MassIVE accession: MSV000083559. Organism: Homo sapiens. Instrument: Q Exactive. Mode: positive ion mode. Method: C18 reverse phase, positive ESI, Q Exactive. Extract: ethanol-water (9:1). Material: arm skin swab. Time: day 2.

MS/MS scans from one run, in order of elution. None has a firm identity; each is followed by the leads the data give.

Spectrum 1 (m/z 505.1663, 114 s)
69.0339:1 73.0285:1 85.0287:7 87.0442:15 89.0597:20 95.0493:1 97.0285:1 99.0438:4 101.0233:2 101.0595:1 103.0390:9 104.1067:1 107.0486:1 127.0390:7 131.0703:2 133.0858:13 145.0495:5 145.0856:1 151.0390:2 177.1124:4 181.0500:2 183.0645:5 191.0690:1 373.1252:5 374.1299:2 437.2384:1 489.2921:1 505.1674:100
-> Likely formula C23H30O11 ([M+Na]+, ion C23H30NaO11+). This ion alone may not settle the call.
Peaks: 505.1674 C23H30NaO11+ precursor | 373.1252 C18H22NaO7+ | 191.0690 C9H12NaO3+ | 183.0645 C9H11O4+ | 181.0500 C9H9O4+ | 177.1124 C8H17O4+ | 151.0390 C8H7O3+ | 145.0856 C7H13O3+ | 145.0495 C6H9O4+ | 133.0858 C6H13O3+ | 131.0703 C6H11O3+ | 127.0390 C6H7O3+ | 107.0486 C7H7O+ | 103.0390 C4H7O3+ | 101.0595 C5H9O2+ | 101.0233 C4H5O3+ | 99.0438 C5H7O2+ | 97.0285 C5H5O2+ | 95.0493 C6H7O+ | 89.0597 C4H9O2+ | 87.0442 C4H7O2+ | 85.0287 C4H5O2+ | 73.0285 C3H5O2+ | 69.0339 C4H5O+

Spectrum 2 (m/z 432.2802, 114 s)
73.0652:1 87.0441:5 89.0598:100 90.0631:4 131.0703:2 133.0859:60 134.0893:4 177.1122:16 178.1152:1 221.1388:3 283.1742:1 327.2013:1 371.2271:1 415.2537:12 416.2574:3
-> Likely Nonaethylene glycol, OCCOCCOCCOCCOCCOCCOCCOCCOCCO (C18H38O10, [M+NH4]+). Likely class: Organooxygen compounds.
Peaks: 415.2537 C18H39O10+ | 177.1122 C8H17O4+ (piece *CCOCCOCCOCCO) | 133.0859 C6H13O3+ (piece *CCOCCOCCO) | 89.0598 C4H9O2+ (piece *CCOCCO) | 87.0441 C4H7O2+
Chance of each structure for C18H38O10 [M+NH4]+: Nonaethylene glycol, OCCOCCOCCOCCOCCOCCOCCOCCOCCO (0.88) | other (0.12)

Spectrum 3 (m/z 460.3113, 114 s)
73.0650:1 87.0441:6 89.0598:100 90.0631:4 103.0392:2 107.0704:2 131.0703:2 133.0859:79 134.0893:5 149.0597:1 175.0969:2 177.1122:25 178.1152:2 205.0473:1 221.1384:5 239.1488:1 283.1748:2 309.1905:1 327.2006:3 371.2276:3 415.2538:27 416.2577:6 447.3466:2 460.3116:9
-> [M+NH4]+ of C20H42O10; best candidate, uncertain: PEG-10EO, CCOCCOCCOCCOCCOCCOCCOCCOCCOCCO. Likely class: Organooxygen compounds.
Peaks: 460.3116 C20H46NO10+ precursor | 415.2538 C18H39O10+ | 221.1384 C10H21O5+ | 177.1122 C8H17O4+ | 133.0859 C6H13O3+ | 89.0598 C4H9O2+ | 87.0441 C4H7O2+
Chance of each structure for C20H42O10 [M+NH4]+: PEG-10EO, CCOCCOCCOCCOCCOCCOCCOCCOCCOCCO (0.55) | other (0.45)

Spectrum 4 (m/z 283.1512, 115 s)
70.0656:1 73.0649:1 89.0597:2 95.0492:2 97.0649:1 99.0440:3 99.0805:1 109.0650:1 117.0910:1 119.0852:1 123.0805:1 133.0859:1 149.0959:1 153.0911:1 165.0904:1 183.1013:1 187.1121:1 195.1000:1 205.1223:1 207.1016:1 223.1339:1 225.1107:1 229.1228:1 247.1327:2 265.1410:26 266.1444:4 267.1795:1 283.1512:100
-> Likely formula C13H24O5 ([M+Na]+, ion C13H24NaO5+).
Peaks: 283.1512 C13H24NaO5+ precursor | 265.1410 C13H22NaO4+ | 205.1223 C13H17O2+ | 133.0859 C6H13O3+ | 117.0910 C6H13O2+ | 99.0440 C5H7O2+ | 95.0492 C6H7O+ | 89.0597 C4H9O2+

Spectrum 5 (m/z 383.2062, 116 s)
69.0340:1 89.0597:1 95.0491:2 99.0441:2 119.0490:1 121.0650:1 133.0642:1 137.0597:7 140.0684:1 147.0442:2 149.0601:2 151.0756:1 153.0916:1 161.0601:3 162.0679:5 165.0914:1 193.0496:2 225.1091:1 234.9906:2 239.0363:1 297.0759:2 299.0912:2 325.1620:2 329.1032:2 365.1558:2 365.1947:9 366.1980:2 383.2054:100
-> Best ion formula, uncertain: C18H32NaO7+. This scan alone may not settle the call.
Peaks: 383.2054 C18H32NaO7+ precursor | 365.1947 C18H30NaO6+ | 325.1620 C15H26NaO6+ | 225.1091 C10H18NaO4+ | 193.0496 C10H9O4+ | 165.0914 C10H13O2+ | 162.0679 C10H10O2+• | 161.0601 C10H9O2+ | 153.0916 C9H13O2+ | 151.0756 C9H11O2+ | 149.0601 C9H9O2+ | 147.0442 C9H7O2+ | 137.0597 C8H9O2+ | 133.0642 C9H9O+ | 121.0650 C8H9O+ | 119.0490 C8H7O+ | 99.0441 C5H7O2+ | 95.0491 C6H7O+ | 89.0597 C4H9O2+ | 69.0340 C4H5O+

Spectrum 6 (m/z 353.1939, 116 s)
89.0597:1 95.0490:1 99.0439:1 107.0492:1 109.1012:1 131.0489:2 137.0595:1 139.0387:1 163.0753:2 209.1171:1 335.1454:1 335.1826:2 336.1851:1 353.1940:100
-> Best ion formula, uncertain: C17H30NaO6+. This scan alone may not settle the call.
Peaks: 353.1940 C17H30NaO6+ precursor | 335.1826 C17H28NaO5+ | 209.1171 C12H17O3+ | 163.0753 C10H11O2+ | 139.0387 C7H7O3+ | 137.0595 C8H9O2+ | 131.0489 C9H7O+ | 109.1012 C8H13+ | 107.0492 C7H7O+ | 99.0439 C5H7O2+ | 95.0490 C6H7O+ | 89.0597 C4H9O2+

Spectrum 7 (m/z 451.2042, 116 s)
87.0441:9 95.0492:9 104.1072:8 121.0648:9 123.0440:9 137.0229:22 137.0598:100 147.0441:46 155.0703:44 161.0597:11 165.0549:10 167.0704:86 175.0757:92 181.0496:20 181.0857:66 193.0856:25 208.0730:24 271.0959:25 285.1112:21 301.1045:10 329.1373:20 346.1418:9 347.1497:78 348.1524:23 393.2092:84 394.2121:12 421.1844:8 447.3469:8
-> Fragments with one fitting formula: 104.1072 C5H14NO+, 87.0441 C4H7O2+.

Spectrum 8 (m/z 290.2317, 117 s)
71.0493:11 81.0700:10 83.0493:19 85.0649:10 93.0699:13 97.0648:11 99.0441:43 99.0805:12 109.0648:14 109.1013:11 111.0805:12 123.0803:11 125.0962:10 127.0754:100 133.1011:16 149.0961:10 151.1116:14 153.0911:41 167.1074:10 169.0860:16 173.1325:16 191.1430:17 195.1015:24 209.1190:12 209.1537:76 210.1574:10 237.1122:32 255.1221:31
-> Best ion formula, uncertain: C15H32NO4+.
Peaks: 209.1537 C13H21O2+ | 191.1430 C13H19O+ | 173.1325 C13H17+ | 153.0911 C9H13O2+ | 151.1116 C10H15O+ | 149.0961 C10H13O+ | 133.1011 C10H13+ | 127.0754 C7H11O2+ | 125.0962 C8H13O+ | 123.0803 C8H11O+ | 111.0805 C7H11O+ | 109.1013 C8H13+ | 109.0648 C7H9O+ | 99.0805 C6H11O+ | 99.0441 C5H7O2+ | 97.0648 C6H9O+ | 93.0699 C7H9+ | 85.0649 C5H9O+ | 83.0493 C5H7O+ | 81.0700 C6H9+ | 71.0493 C4H7O+

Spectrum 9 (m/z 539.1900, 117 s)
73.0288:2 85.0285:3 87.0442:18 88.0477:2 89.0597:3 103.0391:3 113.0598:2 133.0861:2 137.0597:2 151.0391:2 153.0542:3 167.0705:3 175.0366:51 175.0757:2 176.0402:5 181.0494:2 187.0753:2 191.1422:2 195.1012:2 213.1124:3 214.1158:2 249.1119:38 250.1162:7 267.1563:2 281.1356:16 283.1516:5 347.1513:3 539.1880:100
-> Best ion formula, uncertain: C27H32NaO10+. This ion alone may not settle the call.
Peaks: 539.1880 C27H32NaO10+ precursor | 283.1516 C13H24NaO5+ | 281.1356 C13H22NaO5+ | 267.1563 C13H24NaO4+ | 249.1119 C14H17O4+ | 213.1124 C11H17O4+ | 181.0494 C9H9O4+ | 175.0366 C8H8NaO3+ | 167.0705 C9H11O3+ | 153.0542 C8H9O3+ | 137.0597 C8H9O2+ | 133.0861 C6H13O3+ | 113.0598 C6H9O2+ | 103.0391 C4H7O3+ | 89.0597 C4H9O2+ | 87.0442 C4H7O2+ | 85.0285 C4H5O2+

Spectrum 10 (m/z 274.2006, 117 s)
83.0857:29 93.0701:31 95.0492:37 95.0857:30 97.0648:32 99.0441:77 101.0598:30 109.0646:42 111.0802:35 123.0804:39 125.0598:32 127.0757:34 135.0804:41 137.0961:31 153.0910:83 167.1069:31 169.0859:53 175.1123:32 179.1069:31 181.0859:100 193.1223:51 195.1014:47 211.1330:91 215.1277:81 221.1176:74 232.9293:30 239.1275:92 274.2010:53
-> Best ion formula, uncertain: C14H28NO4+.
Peaks: 274.2010 C14H28NO4+ precursor | 215.1277 C11H19O4+ | 211.1330 C12H19O3+ | 193.1223 C12H17O2+ | 179.1069 C11H15O2+ | 175.1123 C12H15O+ | 137.0961 C9H13O+ | 135.0804 C9H11O+ | 127.0757 C7H11O2+ | 125.0598 C7H9O2+ | 123.0804 C8H11O+ | 111.0802 C7H11O+ | 109.0646 C7H9O+ | 101.0598 C5H9O2+ | 99.0441 C5H7O2+ | 97.0648 C6H9O+ | 95.0857 C7H11+ | 95.0492 C6H7O+ | 93.0701 C7H9+ | 83.0857 C6H11+

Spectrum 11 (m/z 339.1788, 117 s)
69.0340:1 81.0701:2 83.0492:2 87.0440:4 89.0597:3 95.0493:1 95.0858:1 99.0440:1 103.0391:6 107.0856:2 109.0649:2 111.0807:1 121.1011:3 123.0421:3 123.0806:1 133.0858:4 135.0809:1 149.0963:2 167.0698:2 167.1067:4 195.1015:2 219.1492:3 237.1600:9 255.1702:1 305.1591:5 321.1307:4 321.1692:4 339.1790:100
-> Best ion formula, uncertain: C18H27O6+. This scan alone may not settle the call.
Peaks: 339.1790 C18H27O6+ precursor | 321.1692 C18H25O5+ | 195.1015 C11H15O3+ | 167.1067 C10H15O2+ | 167.0698 C9H11O3+ | 149.0963 C10H13O+ | 135.0809 C9H11O+ | 133.0858 C6H13O3+ | 123.0806 C8H11O+ | 121.1011 C9H13+ | 111.0807 C7H11O+ | 109.0649 C7H9O+ | 107.0856 C8H11+ | 103.0391 C4H7O3+ | 99.0440 C5H7O2+ | 95.0858 C7H11+ | 95.0493 C6H7O+ | 89.0597 C4H9O2+ | 87.0440 C4H7O2+ | 83.0492 C5H7O+ | 81.0701 C6H9+ | 69.0340 C4H5O+

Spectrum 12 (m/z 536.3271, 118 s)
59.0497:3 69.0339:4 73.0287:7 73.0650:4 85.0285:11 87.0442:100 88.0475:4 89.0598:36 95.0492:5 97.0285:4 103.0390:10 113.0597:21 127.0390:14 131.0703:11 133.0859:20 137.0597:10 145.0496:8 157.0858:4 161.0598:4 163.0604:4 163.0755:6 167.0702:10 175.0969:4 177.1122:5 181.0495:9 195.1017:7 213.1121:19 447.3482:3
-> Likely formula C22H46O13 ([M+NH4]+, ion C22H50NO13+).
Peaks: 213.1121 C11H17O4+ | 195.1017 C11H15O3+ | 181.0495 C9H9O4+ | 177.1122 C8H17O4+ | 175.0969 C8H15O4+ | 167.0702 C9H11O3+ | 163.0755 C10H11O2+ | 163.0604 C6H11O5+ | 157.0858 C8H13O3+ | 145.0496 C6H9O4+ | 137.0597 C8H9O2+ | 133.0859 C6H13O3+ | 131.0703 C6H11O3+ | 127.0390 C6H7O3+ | 113.0597 C6H9O2+ | 103.0390 C4H7O3+ | 95.0492 C6H7O+ | 89.0598 C4H9O2+ | 87.0442 C4H7O2+ | 85.0285 C4H5O2+ | 73.0287 C3H5O2+ | 69.0339 C4H5O+

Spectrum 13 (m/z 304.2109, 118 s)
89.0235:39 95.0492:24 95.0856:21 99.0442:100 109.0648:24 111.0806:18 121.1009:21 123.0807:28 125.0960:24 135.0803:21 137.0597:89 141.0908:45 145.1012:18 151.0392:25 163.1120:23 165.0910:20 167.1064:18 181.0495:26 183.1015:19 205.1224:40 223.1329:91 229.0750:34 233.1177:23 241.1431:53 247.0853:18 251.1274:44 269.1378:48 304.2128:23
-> Likely formula C15H26O5 ([M+NH4]+, ion C15H30NO5+). This ion alone may not settle the call.
Peaks: 304.2128 C15H30NO5+ precursor | 241.1431 C13H21O4+ | 223.1329 C13H19O3+ | 205.1224 C13H17O2+ | 167.1064 C10H15O2+ | 165.0910 C10H13O2+ | 163.1120 C11H15O+ | 151.0392 C8H7O3+ | 145.1012 C11H13+ | 141.0908 C8H13O2+ | 137.0597 C8H9O2+ | 135.0803 C9H11O+ | 125.0960 C8H13O+ | 123.0807 C8H11O+ | 121.1009 C9H13+ | 111.0806 C7H11O+ | 109.0648 C7H9O+ | 99.0442 C5H7O2+ | 95.0856 C7H11+ | 95.0492 C6H7O+ | 89.0235 C3H5O3+

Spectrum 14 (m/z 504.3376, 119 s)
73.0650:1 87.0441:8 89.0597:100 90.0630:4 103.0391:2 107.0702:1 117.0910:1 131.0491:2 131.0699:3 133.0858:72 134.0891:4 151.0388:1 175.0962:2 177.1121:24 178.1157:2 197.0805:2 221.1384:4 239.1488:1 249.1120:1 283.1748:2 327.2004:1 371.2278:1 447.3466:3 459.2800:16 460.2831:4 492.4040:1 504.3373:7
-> [M+NH4]+ of C22H46O11; best candidate, uncertain: CCOCCOCCOCCOCCOCCOCCOCCOCCOCCOCCO.
Peaks: 504.3373 C22H50NO11+ precursor | 459.2800 C20H43O11+ | 221.1384 C10H21O5+ | 177.1121 C8H17O4+ | 133.0858 C6H13O3+ | 89.0597 C4H9O2+ | 87.0441 C4H7O2+
Chance of each structure for C22H46O11 [M+NH4]+: CCOCCOCCOCCOCCOCCOCCOCCOCCOCCOCCO (0.64) | OCCOCCOCCOCCOCCCCOCCOCCOCCOCCOCCO (0.03) | other (0.33)

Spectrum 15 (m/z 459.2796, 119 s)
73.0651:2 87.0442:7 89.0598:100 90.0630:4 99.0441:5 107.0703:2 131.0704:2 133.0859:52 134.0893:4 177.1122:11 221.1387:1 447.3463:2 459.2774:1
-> Likely decaethylene glycol, OCCOCCOCCOCCOCCOCCOCCOCCOCCOCCO (C20H42O11, [M+H]+).
Peaks: 459.2774 C20H43O11+ precursor | 177.1122 C8H17O4+ (piece *CCOCCOCCOCCO) | 133.0859 C6H13O3+ (piece *CCOCCOCCO) | 99.0441 C5H7O2+ | 89.0598 C4H9O2+ (piece *CCOCCO) | 87.0442 C4H7O2+
Chance of each structure for C20H42O11 [M+H]+: decaethylene glycol, OCCOCCOCCOCCOCCOCCOCCOCCOCCOCCO (0.78) | other (0.22)

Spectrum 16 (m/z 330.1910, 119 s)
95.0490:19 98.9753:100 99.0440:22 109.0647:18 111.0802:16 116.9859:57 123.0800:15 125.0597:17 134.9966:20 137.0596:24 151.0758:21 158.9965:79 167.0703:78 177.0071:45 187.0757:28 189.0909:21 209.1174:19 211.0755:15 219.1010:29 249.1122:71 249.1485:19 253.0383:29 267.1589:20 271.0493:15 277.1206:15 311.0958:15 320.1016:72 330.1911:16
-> Reads as calcium adduct ion (CaC11H31N4O3Na+).

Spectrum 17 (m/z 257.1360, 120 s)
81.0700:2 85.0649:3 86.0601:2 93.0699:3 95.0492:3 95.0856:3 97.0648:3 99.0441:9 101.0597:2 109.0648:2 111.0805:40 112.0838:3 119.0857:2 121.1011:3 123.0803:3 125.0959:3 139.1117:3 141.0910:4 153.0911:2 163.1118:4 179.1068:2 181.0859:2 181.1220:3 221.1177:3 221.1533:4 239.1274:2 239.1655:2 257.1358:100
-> Likely formula C11H22O5 ([M+Na]+, ion C11H22NaO5+). This ion alone may not settle the call.
Peaks: 257.1358 C11H22NaO5+ precursor | 181.1220 C11H17O2+ | 179.1068 C11H15O2+ | 163.1118 C11H15O+ | 153.0911 C9H13O2+ | 141.0910 C8H13O2+ | 139.1117 C9H15O+ | 125.0959 C8H13O+ | 123.0803 C8H11O+ | 121.1011 C9H13+ | 119.0857 C9H11+ | 111.0805 C7H11O+ | 109.0648 C7H9O+ | 101.0597 C5H9O2+ | 99.0441 C5H7O2+ | 97.0648 C6H9O+ | 95.0856 C7H11+ | 95.0492 C6H7O+ | 93.0699 C7H9+ | 85.0649 C5H9O+ | 81.0700 C6H9+

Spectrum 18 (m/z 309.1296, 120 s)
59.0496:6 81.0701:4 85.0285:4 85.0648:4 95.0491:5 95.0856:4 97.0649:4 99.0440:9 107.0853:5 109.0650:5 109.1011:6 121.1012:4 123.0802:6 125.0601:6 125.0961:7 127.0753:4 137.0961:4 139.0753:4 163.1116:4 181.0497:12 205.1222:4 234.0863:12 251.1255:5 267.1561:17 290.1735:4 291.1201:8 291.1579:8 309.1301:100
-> Likely formula C14H22O6 ([M+Na]+, ion C14H22NaO6+).
Peaks: 309.1301 C14H22NaO6+ precursor | 291.1201 C14H20NaO5+ | 251.1255 C12H20NaO4+ | 234.0863 C11H15NaO4+• | 205.1222 C13H17O2+ | 181.0497 C9H9O4+ | 163.1116 C11H15O+ | 139.0753 C8H11O2+ | 137.0961 C9H13O+ | 127.0753 C7H11O2+ | 125.0961 C8H13O+ | 125.0601 C7H9O2+ | 123.0802 C8H11O+ | 121.1012 C9H13+ | 109.1011 C8H13+ | 109.0650 C7H9O+ | 107.0853 C8H11+ | 99.0440 C5H7O2+ | 97.0649 C6H9O+ | 95.0856 C7H11+ | 95.0491 C6H7O+ | 85.0648 C5H9O+ | 85.0285 C4H5O2+ | 81.0701 C6H9+ | 59.0496 C3H7O+

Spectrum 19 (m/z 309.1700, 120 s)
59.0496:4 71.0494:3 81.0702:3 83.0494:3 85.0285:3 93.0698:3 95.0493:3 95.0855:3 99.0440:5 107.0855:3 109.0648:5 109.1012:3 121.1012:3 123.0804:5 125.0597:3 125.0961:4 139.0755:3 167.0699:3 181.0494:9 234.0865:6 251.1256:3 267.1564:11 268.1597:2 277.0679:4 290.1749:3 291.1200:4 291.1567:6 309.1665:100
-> Fragments with one fitting formula: 121.1012 C9H13+, 109.1012 C8H13+, 107.0855 C8H11+, 95.0855 C7H11+, 93.0698 C7H9+, 85.0285 C4H5O2+, 83.0494 C5H7O+, 81.0702 C6H9+, 71.0494 C4H7O+, 59.0496 C3H7O+.
